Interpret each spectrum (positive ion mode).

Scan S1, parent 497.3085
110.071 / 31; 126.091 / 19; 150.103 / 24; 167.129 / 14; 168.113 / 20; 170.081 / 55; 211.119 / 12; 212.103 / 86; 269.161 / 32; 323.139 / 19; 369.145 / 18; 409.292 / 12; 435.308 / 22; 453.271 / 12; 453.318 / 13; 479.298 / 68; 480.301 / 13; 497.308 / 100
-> Tentative composition C23H41N6O6+. Estimated probability 0.77. RT 2.7 min.
Peak assignments: 110.071 C5H8N3+; 126.091 C7H12NO+; 150.103 C8H12N3+; 167.129 C8H15N4+; 168.113 C8H14N3O+; 170.081 C8H12NO3+; 211.119 C9H15N4O2+; 212.103 C9H14N3O3+; 269.161 C12H21N4O3+; 409.292 C20H37N6O3+; 435.308 C22H39N6O3+; 453.271 C22H37N4O6+; 453.318 C22H41N6O4+; 479.298 C23H39N6O5+; 497.308 precursor

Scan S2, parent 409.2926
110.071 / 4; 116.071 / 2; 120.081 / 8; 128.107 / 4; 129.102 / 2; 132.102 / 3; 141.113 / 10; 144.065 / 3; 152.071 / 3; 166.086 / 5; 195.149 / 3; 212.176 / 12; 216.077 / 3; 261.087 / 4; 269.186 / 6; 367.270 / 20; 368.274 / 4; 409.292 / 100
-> Composition C20H37N6O3+; not identified further. Class: Carboxylic acids and derivatives. A better scan would help confirm this. Estimated probability 0.93. RT 2.7 min.
Candidates for C20H38N6O4 [M+H-H2O]+, with the chance of each: leupeptin, CC(=O)NC(CC(C)C)C(=O)NC(CC(C)C)C(=O)NC(C=O)CCCNC(=N)N 23%; something else 77%
Peak assignments: 110.071 C5H8N3+; 116.071 C5H10NO2+; 120.081 C8H10N+; 128.107 C7H14NO+; 129.102 C6H13N2O+; 132.102 C6H14NO2+; 141.113 C6H13N4+; 144.065 C6H10NO3+; 152.071 C8H10NO2+; 166.086 C9H12NO2+; 195.149 C11H19N2O+; 212.176 C11H22N3O+; 216.077 C11H10N3O2+; 269.186 C14H25N2O3+; 367.270 C19H35N4O3+; 409.292 precursor

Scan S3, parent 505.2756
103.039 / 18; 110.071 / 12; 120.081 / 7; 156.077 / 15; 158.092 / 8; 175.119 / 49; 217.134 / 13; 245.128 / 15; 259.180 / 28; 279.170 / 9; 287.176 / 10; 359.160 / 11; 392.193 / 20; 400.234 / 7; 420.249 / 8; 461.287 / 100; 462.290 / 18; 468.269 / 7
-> Tentative composition C24H37N6O6+. Estimated probability 0.76. RT 2.7 min.
Peak assignments: 103.039 C4H7O3+; 110.071 C5H8N3+; 120.081 C8H10N+; 156.077 C6H10N3O2+; 158.092 C6H12N3O2+; 175.119 C6H15N4O2+; 217.134 C13H17N2O+; 245.128 C14H17N2O2+; 259.180 C16H23N2O+; 279.170 C15H23N2O3+; 287.176 C17H23N2O2+; 359.160 C19H23N2O5+; 392.193 C18H26N5O5+; 400.234 C21H30N5O3+; 420.249 C22H34N3O5+; 461.287 C23H37N6O4+

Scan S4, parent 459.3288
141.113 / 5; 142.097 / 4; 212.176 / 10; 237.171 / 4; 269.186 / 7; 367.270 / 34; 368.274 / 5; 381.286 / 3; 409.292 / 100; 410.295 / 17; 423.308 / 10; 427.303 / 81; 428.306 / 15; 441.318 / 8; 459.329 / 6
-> Precursor loses CH4O to 427.303, 2 H2O to 423.308. Tentative formulas, best first: C21H43N6O5+ (score 0.79, explains 81%). The first would be C21H42N6O5 as [M+H]+. If C21H43N6O5+: main product ions: 441.318 C21H41N6O4+, 427.303 C20H39N6O4+, 423.308 C21H39N6O3+, 409.292 C20H37N6O3+, 367.270 C19H35N4O3+, 269.186 C14H25N2O3+, 237.171 C12H21N4O+, 212.176 C11H22N3O+, 142.097 C6H12N3O+, 141.113 C6H13N4+. RT 2.7 min.

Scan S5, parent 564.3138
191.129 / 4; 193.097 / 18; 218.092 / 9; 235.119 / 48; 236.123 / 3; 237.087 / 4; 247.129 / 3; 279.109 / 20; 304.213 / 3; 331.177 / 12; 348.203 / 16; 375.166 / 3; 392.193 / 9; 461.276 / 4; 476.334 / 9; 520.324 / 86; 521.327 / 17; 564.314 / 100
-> Tentative composition C26H42N7O7+. Estimated probability 0.61. RT 2.7 min.
Peak assignments: 191.129 C10H15N4+; 193.097 C10H13N2O2+; 218.092 C11H12N3O2+; 235.119 C11H15N4O2+; 237.087 C11H13N2O4+; 279.109 C12H15N4O4+; 304.213 C16H26N5O+; 331.177 C17H23N4O3+; 392.193 C18H26N5O5+; 461.276 C24H37N4O5+; 476.334 C24H42N7O3+; 520.324 C25H42N7O5+; 564.314 precursor

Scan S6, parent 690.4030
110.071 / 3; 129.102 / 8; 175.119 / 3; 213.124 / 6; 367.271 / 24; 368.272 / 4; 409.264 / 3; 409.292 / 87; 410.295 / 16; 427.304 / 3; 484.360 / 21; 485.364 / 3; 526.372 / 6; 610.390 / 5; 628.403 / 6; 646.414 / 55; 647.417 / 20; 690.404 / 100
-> Precursor loses CO2 to 646.414. Small ions: 129.102 C6H13N2O+. RT 2.8 min.

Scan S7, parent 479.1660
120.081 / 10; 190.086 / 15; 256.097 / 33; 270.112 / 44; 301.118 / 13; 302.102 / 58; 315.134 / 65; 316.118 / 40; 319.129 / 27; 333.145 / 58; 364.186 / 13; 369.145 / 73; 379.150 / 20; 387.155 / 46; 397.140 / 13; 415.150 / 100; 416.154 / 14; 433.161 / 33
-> C22H27N2O10+; most likely C22H26N2O10 as [M+H]+. No structure assigned. Estimated probability 0.87. RT 2.8 min.
Peak assignments: 120.081 C8H10N+; 190.086 C11H12NO2+; 256.097 C15H14NO3+; 270.112 C16H16NO3+; 301.118 C16H17N2O4+; 302.102 C16H16NO5+; 315.134 C17H19N2O4+; 316.118 C17H18NO5+; 319.129 C16H19N2O5+; 333.145 C17H21N2O5+; 369.145 C20H21N2O5+; 379.150 C18H23N2O7+; 387.155 C20H23N2O6+; 397.140 C21H21N2O6+; 415.150 C21H23N2O7+; 433.161 C21H25N2O8+

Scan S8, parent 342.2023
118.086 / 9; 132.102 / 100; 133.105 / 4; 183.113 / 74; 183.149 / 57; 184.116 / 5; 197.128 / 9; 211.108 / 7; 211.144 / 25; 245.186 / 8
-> C16H28N3O5+; most likely C16H27N3O5 as [M+H]+. No structure assigned. Estimated probability 0.80. RT 2.8 min.
Peak assignments: 118.086 C5H12NO2+; 132.102 C6H14NO2+; 183.113 C9H15N2O2+; 183.149 C10H19N2O+; 197.128 C10H17N2O2+; 211.108 C10H15N2O3+; 211.144 C11H19N2O2+; 245.186 C12H25N2O3+

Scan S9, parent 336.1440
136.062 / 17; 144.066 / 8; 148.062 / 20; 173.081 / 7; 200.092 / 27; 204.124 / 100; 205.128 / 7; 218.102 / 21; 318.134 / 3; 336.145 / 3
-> Small ions: 148.062 C6H6N5+, 144.066 C6H10NO3+, 136.062 C5H6N5+. Often a marker: 136.062 (protonated adenine); isomers are possible. RT 2.8 min.

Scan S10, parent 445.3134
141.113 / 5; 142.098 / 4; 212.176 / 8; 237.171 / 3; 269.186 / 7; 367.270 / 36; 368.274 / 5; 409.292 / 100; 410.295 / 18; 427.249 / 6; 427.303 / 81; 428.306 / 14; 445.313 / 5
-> Tentative composition C20H41N6O5+. This ion alone may not settle the call. Estimated probability 0.89. RT 2.8 min.
Peak assignments: 141.113 C6H13N4+; 142.098 C6H12N3O+; 212.176 C11H22N3O+; 269.186 C14H25N2O3+; 367.270 C19H35N4O3+; 409.292 C20H37N6O3+; 427.303 C20H39N6O4+; 445.313 precursor

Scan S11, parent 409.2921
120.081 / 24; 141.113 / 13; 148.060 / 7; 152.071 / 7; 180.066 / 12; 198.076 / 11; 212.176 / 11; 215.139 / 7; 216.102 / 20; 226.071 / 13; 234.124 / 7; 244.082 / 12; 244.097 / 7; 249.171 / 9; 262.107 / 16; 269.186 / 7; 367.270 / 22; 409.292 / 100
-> Composition C20H37N6O3+; not identified further. Class: Carboxylic acids and derivatives. A better scan would help confirm this. Estimated probability 0.94. RT 2.8 min.
Candidates for C20H38N6O4 [M+H-H2O]+, with the chance of each: leupeptin, CC(=O)NC(CC(C)C)C(=O)NC(CC(C)C)C(=O)NC(C=O)CCCNC(=N)N 23%; something else 77%
Peak assignments: 120.081 C8H10N+; 141.113 C6H13N4+; 152.071 C8H10NO2+; 180.066 C9H10NO3+; 212.176 C11H22N3O+; 215.139 C10H19N2O3+; 216.102 C13H14NO2+; 234.124 C12H16N3O2+; 249.171 C13H21N4O+; 269.186 C14H25N2O3+; 367.270 C19H35N4O3+; 409.292 precursor

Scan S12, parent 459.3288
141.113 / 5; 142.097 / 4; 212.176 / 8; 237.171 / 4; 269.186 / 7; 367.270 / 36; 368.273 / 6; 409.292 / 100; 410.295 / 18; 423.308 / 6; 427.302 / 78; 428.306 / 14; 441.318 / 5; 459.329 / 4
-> Tentative composition C21H43N6O5+. This ion alone may not settle the call. Estimated probability 0.62. RT 2.8 min.
Peak assignments: 141.113 C6H13N4+; 212.176 C11H22N3O+; 269.186 C14H25N2O3+; 367.270 C19H35N4O3+; 409.292 C20H37N6O3+; 423.308 C21H39N6O3+; 427.302 C20H39N6O4+; 441.318 C21H41N6O4+; 459.329 precursor

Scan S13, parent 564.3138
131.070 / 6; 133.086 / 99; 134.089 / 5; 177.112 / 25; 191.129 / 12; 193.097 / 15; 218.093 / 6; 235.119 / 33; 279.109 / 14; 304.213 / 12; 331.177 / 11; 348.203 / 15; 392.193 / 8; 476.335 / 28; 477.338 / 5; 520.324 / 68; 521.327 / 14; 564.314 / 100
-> Tentative composition C26H42N7O7+. Estimated probability 0.61. RT 2.8 min.
Peak assignments: 131.070 C6H11O3+; 191.129 C10H15N4+; 193.097 C10H13N2O2+; 218.093 C11H12N3O2+; 235.119 C11H15N4O2+; 279.109 C12H15N4O4+; 304.213 C16H26N5O+; 331.177 C17H23N4O3+; 392.193 C18H26N5O5+; 476.335 C24H42N7O3+; 520.324 C25H42N7O5+; 564.314 precursor

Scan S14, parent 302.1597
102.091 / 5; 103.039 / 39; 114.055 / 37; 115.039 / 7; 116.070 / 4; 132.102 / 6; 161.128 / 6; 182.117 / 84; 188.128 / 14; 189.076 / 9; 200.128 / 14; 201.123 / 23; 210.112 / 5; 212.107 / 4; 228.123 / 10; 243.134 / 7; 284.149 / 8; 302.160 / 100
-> Composition C14H24NO6+; not identified further. A better scan would help confirm this. Estimated probability 0.97. RT 2.9 min.
Peak assignments: 102.091 C5H12NO+; 103.039 C4H7O3+; 114.055 C5H8NO2+; 115.039 C5H7O3+; 116.070 C5H10NO2+; 132.102 C6H14NO2+; 182.117 C10H16NO2+; 188.128 C9H18NO3+; 189.076 C8H13O5+; 200.128 C10H18NO3+; 210.112 C11H16NO3+; 212.107 C14H14NO+; 228.123 C11H18NO4+; 284.149 C14H22NO5+; 302.160 precursor

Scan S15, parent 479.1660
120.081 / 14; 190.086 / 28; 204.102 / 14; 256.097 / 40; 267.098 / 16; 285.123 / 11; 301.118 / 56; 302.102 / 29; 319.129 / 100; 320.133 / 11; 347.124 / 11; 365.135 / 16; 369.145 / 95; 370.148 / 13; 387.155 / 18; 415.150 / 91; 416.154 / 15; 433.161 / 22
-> Tentative composition C22H27N2O10+. Estimated probability 0.52. RT 2.9 min.
Peak assignments: 120.081 C8H10N+; 190.086 C11H12NO2+; 204.102 C12H14NO2+; 256.097 C15H14NO3+; 267.098 C12H15N2O5+; 285.123 C16H17N2O3+; 301.118 C16H17N2O4+; 302.102 C16H16NO5+; 319.129 C16H19N2O5+; 347.124 C17H19N2O6+; 365.135 C17H21N2O7+; 369.145 C20H21N2O5+; 387.155 C20H23N2O6+; 415.150 C21H23N2O7+; 433.161 C21H25N2O8+

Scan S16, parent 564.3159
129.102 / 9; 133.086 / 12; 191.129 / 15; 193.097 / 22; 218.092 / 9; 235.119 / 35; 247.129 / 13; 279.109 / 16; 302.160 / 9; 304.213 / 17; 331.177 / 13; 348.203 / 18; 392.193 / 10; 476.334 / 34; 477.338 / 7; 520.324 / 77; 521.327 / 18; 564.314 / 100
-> Tentative composition C26H42N7O7+. Estimated probability 0.61. RT 2.9 min.
Peak assignments: 129.102 C6H13N2O+; 191.129 C10H15N4+; 193.097 C10H13N2O2+; 218.092 C11H12N3O2+; 235.119 C11H15N4O2+; 247.129 C10H19N2O5+; 279.109 C12H15N4O4+; 302.160 C14H24NO6+; 304.213 C16H26N5O+; 331.177 C17H23N4O3+; 392.193 C18H26N5O5+; 476.334 C24H42N7O3+; 520.324 C25H42N7O5+; 564.314 precursor

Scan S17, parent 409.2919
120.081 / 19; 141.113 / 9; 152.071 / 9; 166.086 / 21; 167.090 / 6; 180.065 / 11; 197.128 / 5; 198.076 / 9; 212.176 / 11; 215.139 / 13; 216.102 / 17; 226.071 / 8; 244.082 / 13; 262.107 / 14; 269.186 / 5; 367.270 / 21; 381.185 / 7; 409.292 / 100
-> Composition C20H37N6O3+; not identified further. Class: Carboxylic acids and derivatives. A better scan would help confirm this. Estimated probability 0.92. RT 2.9 min.
Candidates for C20H38N6O4 [M+H-H2O]+, with the chance of each: leupeptin, CC(=O)NC(CC(C)C)C(=O)NC(CC(C)C)C(=O)NC(C=O)CCCNC(=N)N 23%; something else 77%
Peak assignments: 120.081 C8H10N+; 141.113 C6H13N4+; 152.071 C8H10NO2+; 166.086 C9H12NO2+; 180.065 C9H10NO3+; 197.128 C10H17N2O2+; 212.176 C11H22N3O+; 215.139 C10H19N2O3+; 216.102 C13H14NO2+; 269.186 C14H25N2O3+; 367.270 C19H35N4O3+; 409.292 precursor

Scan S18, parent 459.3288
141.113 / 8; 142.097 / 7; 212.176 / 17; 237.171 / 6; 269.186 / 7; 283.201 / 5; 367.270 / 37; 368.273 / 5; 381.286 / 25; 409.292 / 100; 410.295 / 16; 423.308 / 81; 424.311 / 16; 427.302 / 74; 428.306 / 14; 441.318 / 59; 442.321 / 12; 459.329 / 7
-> Tentative composition C21H43N6O5+. This ion alone may not settle the call. Estimated probability 0.62. RT 2.9 min.
Peak assignments: 141.113 C6H13N4+; 142.097 C6H12N3O+; 212.176 C11H22N3O+; 237.171 C12H21N4O+; 269.186 C14H25N2O3+; 283.201 C15H27N2O3+; 367.270 C19H35N4O3+; 381.286 C20H37N4O3+; 409.292 C20H37N6O3+; 423.308 C21H39N6O3+; 427.302 C20H39N6O4+; 441.318 C21H41N6O4+; 459.329 precursor

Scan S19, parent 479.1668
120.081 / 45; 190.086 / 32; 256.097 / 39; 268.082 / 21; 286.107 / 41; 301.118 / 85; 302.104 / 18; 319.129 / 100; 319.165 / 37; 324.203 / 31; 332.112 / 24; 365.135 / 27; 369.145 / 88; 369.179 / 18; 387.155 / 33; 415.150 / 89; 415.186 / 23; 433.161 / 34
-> Tentative composition C22H27N2O10+. Estimated probability 0.52. RT 3.0 min.
Peak assignments: 120.081 C8H10N+; 190.086 C11H12NO2+; 256.097 C15H14NO3+; 268.082 C12H14NO6+; 286.107 C16H16NO4+; 301.118 C16H17N2O4+; 302.104 C19H14N2O2+•; 319.129 C16H19N2O5+; 319.165 C17H23N2O4+; 332.112 C17H18NO6+; 365.135 C17H21N2O7+; 369.145 C20H21N2O5+; 387.155 C20H23N2O6+; 415.150 C21H23N2O7+; 433.161 C21H25N2O8+

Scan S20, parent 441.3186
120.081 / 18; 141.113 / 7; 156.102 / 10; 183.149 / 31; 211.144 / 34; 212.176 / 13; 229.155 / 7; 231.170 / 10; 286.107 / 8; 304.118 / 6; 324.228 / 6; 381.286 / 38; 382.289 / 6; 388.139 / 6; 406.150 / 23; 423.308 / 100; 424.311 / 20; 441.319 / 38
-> Tentatively Leupeptin Pr-LL, CCC(=O)NC(CC(C)C)C(=O)NC(CC(C)C)C(=O)NC(C=O)CCCNC(=N)N or a related isomer (C21H40N6O4, [M+H]+). Class: Carboxylic acids and derivatives. A better scan would help confirm this. Estimated probability 0.69. RT 3.0 min.
Candidates for C21H40N6O4 [M+H]+, with the chance of each: Leupeptin Pr-LL, CCC(=O)NC(CC(C)C)C(=O)NC(CC(C)C)C(=O)NC(C=O)CCCNC(=N)N 69%; CCCCC(NC(=O)CC)C(=O)NC(CCCC)C(=O)NC(C=O)CCCNC(=N)N 3%; something else 28%
Peak assignments: 120.081 C8H10N+; 141.113 C6H13N4+; 156.102 C8H14NO2+; 183.149 C10H19N2O+; 211.144 C11H19N2O2+; 212.176 C11H22N3O+; 229.155 C11H21N2O3+; 231.170 C11H23N2O3+; 324.228 C17H30N3O3+; 381.286 C20H37N4O3+; 423.308 C21H39N6O3+; 441.319 precursor

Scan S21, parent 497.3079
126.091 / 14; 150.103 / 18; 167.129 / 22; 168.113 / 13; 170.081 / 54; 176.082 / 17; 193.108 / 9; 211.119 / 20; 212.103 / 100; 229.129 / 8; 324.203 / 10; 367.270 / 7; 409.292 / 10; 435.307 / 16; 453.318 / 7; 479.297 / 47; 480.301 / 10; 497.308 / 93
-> Tentative composition C23H41N6O6+. Estimated probability 0.77. RT 3.0 min.
Peak assignments: 126.091 C7H12NO+; 150.103 C8H12N3+; 167.129 C8H15N4+; 168.113 C8H14N3O+; 170.081 C8H12NO3+; 176.082 C9H10N3O+; 193.108 C9H13N4O+; 211.119 C9H15N4O2+; 212.103 C9H14N3O3+; 229.129 C9H17N4O3+; 324.203 C15H26N5O3+; 367.270 C19H35N4O3+; 409.292 C20H37N6O3+; 435.307 C22H39N6O3+; 453.318 C22H41N6O4+; 479.297 C23H39N6O5+; 497.308 precursor

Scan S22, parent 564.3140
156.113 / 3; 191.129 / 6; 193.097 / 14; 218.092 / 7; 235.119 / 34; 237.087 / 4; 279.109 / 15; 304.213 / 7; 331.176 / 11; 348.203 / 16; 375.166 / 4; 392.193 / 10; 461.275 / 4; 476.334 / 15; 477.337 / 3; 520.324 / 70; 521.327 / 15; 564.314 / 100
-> Tentative composition C26H42N7O7+. Estimated probability 0.61. RT 3.0 min.
Peak assignments: 156.113 C7H14N3O+; 191.129 C10H15N4+; 193.097 C10H13N2O2+; 218.092 C11H12N3O2+; 235.119 C11H15N4O2+; 237.087 C11H13N2O4+; 279.109 C12H15N4O4+; 375.166 C18H23N4O5+; 392.193 C18H26N5O5+; 461.275 C24H37N4O5+; 476.334 C24H42N7O3+; 520.324 C25H42N7O5+; 564.314 precursor

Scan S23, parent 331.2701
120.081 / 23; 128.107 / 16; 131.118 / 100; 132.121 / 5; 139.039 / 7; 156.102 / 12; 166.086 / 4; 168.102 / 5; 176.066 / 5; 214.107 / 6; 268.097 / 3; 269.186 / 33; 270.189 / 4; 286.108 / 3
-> Small ions: 156.102 C8H14NO2+, 131.118 C6H15N2O+, 128.107 C7H14NO+, 120.081 C8H10N+. Often a marker: 120.081 (phenylalanine immonium); isomers are possible. Tentative formulas, best first: C16H35N4O3+ (score 0.24, explains 57%). RT 3.0 min.

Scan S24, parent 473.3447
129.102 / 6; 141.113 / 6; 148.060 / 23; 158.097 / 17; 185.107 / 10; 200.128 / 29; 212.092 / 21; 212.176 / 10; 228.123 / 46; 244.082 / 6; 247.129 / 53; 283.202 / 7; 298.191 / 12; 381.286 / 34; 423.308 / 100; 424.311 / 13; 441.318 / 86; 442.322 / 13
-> Precursor loses CH4O to 441.318. Tentative formulas, best first: C22H45N6O5+ (score 0.80, explains 85%). The first would be C22H44N6O5 as [M+H]+. If C22H45N6O5+: fragments: 441.318 C21H41N6O4+, 423.308 C21H39N6O3+, 381.286 C20H37N4O3+, 283.202 C15H27N2O3+, 247.129 C10H19N2O5+, 228.123 C11H18NO4+, 212.176 C11H22N3O+, 212.092 C10H14NO4+, 200.128 C10H18NO3+, 185.107 C12H13N2+, 158.097 C11H12N+, 148.060 C5H10NO4+, 141.113 C6H13N4+, 129.102 C6H13N2O+. RT 3.1 min.

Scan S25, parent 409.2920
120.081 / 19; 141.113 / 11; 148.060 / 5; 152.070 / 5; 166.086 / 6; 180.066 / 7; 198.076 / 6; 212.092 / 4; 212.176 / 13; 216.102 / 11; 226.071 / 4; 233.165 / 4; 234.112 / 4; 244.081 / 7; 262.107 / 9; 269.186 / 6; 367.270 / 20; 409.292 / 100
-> Composition C20H37N6O3+; not identified further. Class: Carboxylic acids and derivatives. A better scan would help confirm this. Estimated probability 0.93. RT 3.1 min.
Candidates for C20H38N6O4 [M+H-H2O]+, with the chance of each: leupeptin, CC(=O)NC(CC(C)C)C(=O)NC(CC(C)C)C(=O)NC(C=O)CCCNC(=N)N 23%; something else 77%
Peak assignments: 120.081 C8H10N+; 141.113 C6H13N4+; 152.070 C8H10NO2+; 166.086 C9H12NO2+; 180.066 C9H10NO3+; 212.176 C11H22N3O+; 216.102 C13H14NO2+; 233.165 C14H21N2O+; 234.112 C13H16NO3+; 269.186 C14H25N2O3+; 367.270 C19H35N4O3+; 409.292 precursor

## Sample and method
Organism or sample type: Streptomyces sp. BK038
Mass spectrometer: Q Exactive
Sample: material: culture supernatant; extract: methanol-water (1:1); strain: Streptomyces sp. BK038; medium: R2A; method: C18 reverse phase, positive mode, Q Exactive
Project: Populus trees 153 microbial isolates
MassIVE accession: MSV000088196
